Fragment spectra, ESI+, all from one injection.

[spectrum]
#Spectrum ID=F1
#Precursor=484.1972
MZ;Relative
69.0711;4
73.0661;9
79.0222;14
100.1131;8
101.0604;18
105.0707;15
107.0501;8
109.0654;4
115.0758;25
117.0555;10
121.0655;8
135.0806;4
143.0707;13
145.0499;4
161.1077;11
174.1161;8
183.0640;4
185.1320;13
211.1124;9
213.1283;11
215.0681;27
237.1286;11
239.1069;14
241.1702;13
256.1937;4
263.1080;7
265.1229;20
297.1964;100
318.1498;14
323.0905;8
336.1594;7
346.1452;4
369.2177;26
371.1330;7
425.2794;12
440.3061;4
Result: Best ion formula, uncertain: C26H30NO8+. A better scan would help confirm this. tR 9.3 min.

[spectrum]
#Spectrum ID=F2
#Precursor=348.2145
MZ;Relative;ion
69.0709;7;C5H9+
73.0658;15;C4H9O+
74.0974;14;C4H12N+
81.0708;6;C6H9+
93.0708;6;C7H9+
97.1019;8;C7H13+
101.0605;24;C5H9O2+
105.0705;9;C8H9+
107.0860;6;C8H11+
115.0758;55;C6H11O2+
117.0551;9;C5H9O3+
121.1016;19;C9H13+
129.0552;15;C6H9O3+
143.0706;27;
147.1171;5;C11H15+
153.0912;15;C9H13O2+
165.0911;18;C10H13O2+
171.1018;8;C9H15O3+
183.1174;7;C14H15+
185.1177;23;C10H17O3+
201.1124;6;C10H17O4+
213.1278;11;C15H17O+
235.1307;17;C12H20NaO3+
239.1069;22;
239.1796;14;
241.1950;26;
242.1982;6;
257.1900;15;
267.1746;10;
285.1852;34;C17H26NaO2+ (loss of CH5NO2)
286.1882;6;
303.1960;32;C17H28NaO3+ (loss of CH3NO)
304.1996;6;
313.1804;22;
331.1906;24;C18H28NaO4+ (loss of NH3)
348.2147;100;precursor
Result: [M+Na]+ of C18H31NO4; a weak lead is N-<9,10-dihydrojasmonoyl>-(S)-isoleucine, CCCCCC1C(=O)CCC1CC(=O)NC(C(=O)O)C(C)CC or something close to it. Likely class: Carboxylic acids and derivatives. This ion alone may not settle the call. Estimated probability 0.65. tR 9.4 min.

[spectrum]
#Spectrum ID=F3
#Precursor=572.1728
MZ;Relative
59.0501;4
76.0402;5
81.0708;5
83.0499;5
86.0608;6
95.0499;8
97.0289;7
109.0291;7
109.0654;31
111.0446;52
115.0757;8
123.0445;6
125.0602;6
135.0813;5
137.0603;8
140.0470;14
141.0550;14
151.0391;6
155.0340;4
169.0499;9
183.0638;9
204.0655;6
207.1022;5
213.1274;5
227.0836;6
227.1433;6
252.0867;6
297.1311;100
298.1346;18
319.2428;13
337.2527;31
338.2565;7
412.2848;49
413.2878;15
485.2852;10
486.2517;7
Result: Fragments with one fitting formula: 95.0499 C6H7O+, 86.0608 C4H8NO+, 83.0499 C5H7O+, 81.0708 C6H9+. tR 9.4 min.

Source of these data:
Organism or sample type: Fusarium fujikuroi
Instrument: Q Exactive
Medium: high-nitrogen ICI medium (60 mM NH4NO3)
Material: culture extract
Treatment: conditioned medium of R. solanacearum ΔrmyA mutant (no ralsolamycin)
Title: Fusarium
Tags: Co-Culture 10% ICI 100% ICI
